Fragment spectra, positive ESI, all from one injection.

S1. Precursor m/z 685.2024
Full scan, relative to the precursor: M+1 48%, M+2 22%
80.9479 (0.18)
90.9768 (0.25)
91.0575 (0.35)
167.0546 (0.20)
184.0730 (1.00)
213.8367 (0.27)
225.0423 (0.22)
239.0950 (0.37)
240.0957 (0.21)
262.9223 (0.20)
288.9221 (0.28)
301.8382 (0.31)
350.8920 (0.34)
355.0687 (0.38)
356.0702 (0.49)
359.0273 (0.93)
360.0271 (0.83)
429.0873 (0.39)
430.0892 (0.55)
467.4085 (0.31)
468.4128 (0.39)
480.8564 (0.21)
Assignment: Not annotated. Eluted at 410 s. Energy setting: 25.

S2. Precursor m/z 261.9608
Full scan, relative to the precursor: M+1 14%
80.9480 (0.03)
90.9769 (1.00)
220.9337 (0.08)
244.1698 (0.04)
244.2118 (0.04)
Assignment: Reads as inorganic or metal-containing ion. Eluted at 411 s. Energy setting: 25.

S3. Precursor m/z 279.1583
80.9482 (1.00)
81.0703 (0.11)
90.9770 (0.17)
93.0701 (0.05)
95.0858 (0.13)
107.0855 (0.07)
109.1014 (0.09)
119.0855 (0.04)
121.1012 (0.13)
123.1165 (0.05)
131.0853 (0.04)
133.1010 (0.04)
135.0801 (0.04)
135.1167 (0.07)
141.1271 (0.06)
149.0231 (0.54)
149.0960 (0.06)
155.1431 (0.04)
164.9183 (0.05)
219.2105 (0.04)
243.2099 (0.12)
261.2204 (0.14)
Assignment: Ion formula probably C16H23O4+. The spectrum may be mixed. Eluted at 411 s. Energy setting: 25.

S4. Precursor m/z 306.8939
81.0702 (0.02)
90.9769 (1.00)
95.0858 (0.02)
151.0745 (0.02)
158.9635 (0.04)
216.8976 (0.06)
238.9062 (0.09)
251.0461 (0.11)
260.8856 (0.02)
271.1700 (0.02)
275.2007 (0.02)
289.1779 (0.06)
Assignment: Reads as inorganic or metal-containing ion. Eluted at 419 s. Energy setting: 25.

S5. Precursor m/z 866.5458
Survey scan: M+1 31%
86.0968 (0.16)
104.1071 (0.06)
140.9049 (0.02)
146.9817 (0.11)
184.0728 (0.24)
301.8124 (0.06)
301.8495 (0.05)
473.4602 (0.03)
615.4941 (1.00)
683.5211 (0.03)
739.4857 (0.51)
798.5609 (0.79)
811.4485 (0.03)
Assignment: Low-mass fragments fit 104.1071 C5H14NO+, 86.0968 C5H12N+. Eluted at 430 s. Energy setting: 25.

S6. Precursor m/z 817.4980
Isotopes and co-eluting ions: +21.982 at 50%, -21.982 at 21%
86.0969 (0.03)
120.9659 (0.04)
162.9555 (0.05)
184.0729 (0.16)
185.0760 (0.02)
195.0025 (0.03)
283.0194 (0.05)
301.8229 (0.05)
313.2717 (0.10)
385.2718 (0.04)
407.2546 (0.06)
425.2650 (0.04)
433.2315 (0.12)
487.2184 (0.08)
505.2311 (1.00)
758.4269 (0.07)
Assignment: Ion formula probably C44H75NaO10P+. Eluted at 448 s. Energy setting: 25.
Fragment ions: 505.2311 C25H39NaO7P+; 433.2315 C19H39NaO7P+; 283.0194 C6H13NaO9P+; 184.0729 C9H12O4+•

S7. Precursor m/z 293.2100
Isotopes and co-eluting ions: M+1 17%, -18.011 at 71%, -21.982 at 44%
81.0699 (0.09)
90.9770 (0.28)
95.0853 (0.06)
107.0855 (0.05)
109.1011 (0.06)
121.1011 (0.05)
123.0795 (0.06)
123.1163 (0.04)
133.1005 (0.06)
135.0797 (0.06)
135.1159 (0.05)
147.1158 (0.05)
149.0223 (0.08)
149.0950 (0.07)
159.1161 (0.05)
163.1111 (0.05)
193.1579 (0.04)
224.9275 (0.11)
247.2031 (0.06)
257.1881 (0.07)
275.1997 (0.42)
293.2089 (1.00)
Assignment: Mass differences fit H2O to 275.1997. Low-mass fragments fit 121.1011 C9H13+, 109.1011 C8H13+, 107.0855 C8H11+, 95.0853 C7H11+, 81.0699 C6H9+. Eluted at 451 s. Energy setting: 25.

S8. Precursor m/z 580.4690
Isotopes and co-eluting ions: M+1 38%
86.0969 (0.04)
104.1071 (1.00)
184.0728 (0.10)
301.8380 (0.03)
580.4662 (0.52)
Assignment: Formula candidates: C31H67NO6P+ (91% of fragment height). The first would be C31H66NO6P as [M+H]+. If C31H67NO6P+: peaks explained: 184.0728 C5H15NO4P+, 104.1071 C5H14NO+. Eluted at 457 s. Energy setting: 25.

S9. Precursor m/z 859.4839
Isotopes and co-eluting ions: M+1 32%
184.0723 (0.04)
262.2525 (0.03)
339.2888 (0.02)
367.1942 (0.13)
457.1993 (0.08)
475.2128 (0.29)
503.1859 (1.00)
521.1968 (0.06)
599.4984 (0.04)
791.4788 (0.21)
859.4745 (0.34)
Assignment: The ion is C46H77KO10P+. Another ion of the same compound would help confirm this. Much of the strong signal is not assigned to this ion. Eluted at 462 s. Energy setting: 25.

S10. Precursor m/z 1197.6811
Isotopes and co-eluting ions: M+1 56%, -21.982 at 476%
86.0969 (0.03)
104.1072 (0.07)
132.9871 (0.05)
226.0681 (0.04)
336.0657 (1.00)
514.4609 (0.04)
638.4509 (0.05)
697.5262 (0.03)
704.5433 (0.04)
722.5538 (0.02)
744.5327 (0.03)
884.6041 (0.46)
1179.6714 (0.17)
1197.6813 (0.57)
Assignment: Mass differences fit H2O to 1179.6714. Low-mass fragments fit 104.1072 C5H14NO+. Eluted at 466 s. Energy setting: 25.

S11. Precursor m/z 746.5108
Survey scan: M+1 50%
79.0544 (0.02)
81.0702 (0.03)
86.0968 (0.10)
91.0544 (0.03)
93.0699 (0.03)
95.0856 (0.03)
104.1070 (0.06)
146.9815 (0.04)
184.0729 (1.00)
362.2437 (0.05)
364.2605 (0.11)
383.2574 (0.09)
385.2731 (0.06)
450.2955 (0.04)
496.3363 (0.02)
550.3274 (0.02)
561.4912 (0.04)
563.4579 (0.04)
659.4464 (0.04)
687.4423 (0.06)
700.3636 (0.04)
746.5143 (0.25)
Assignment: Low-mass fragments fit 104.1070 C5H14NO+, 86.0968 C5H12N+. Eluted at 468 s. Energy setting: 25.

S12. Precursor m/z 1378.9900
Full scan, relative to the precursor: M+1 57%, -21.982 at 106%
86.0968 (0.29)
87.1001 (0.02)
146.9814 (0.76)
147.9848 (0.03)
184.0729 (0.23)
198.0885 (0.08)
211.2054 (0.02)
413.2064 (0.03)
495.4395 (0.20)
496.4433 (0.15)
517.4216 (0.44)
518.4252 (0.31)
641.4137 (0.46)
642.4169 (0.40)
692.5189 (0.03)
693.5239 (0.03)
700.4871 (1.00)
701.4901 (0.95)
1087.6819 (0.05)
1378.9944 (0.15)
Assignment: Ion formula probably C72H144N2NaO16P2+. What was isolated is the M+1 isotope of that ion. Eluted at 476 s. Energy setting: 25.

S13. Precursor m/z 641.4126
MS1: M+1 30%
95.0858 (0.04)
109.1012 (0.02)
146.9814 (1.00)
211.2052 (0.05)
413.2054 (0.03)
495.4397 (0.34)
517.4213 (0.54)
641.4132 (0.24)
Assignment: Formula candidates: C33H63NaO8P+ (100% of fragment height). Eluted at 477 s. Energy setting: 25.

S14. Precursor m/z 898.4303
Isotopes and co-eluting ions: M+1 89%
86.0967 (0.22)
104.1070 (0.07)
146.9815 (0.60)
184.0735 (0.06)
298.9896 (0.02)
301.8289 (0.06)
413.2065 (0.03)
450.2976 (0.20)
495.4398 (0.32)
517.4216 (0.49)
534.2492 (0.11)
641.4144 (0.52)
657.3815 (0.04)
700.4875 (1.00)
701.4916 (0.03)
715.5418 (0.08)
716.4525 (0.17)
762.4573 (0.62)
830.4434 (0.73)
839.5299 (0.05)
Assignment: Low-mass fragments fit 104.1070 C5H14NO+, 86.0967 C5H12N+. Eluted at 478 s. Energy setting: 25.

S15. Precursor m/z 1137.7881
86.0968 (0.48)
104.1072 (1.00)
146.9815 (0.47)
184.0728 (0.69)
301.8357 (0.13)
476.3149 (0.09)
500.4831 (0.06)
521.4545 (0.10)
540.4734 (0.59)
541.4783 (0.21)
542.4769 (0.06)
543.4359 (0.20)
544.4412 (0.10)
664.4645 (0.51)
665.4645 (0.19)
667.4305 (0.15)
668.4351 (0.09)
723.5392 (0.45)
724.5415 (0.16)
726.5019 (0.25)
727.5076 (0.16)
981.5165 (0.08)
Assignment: Low-mass fragments fit 104.1072 C5H14NO+, 86.0968 C5H12N+. Often a marker: 104.1072 (choline); isomers are possible. Eluted at 484 s. Energy setting: 25.

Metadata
Sample origin: Homo sapiens
Instrument: ABI Sciex 6600 TripleTOF
Run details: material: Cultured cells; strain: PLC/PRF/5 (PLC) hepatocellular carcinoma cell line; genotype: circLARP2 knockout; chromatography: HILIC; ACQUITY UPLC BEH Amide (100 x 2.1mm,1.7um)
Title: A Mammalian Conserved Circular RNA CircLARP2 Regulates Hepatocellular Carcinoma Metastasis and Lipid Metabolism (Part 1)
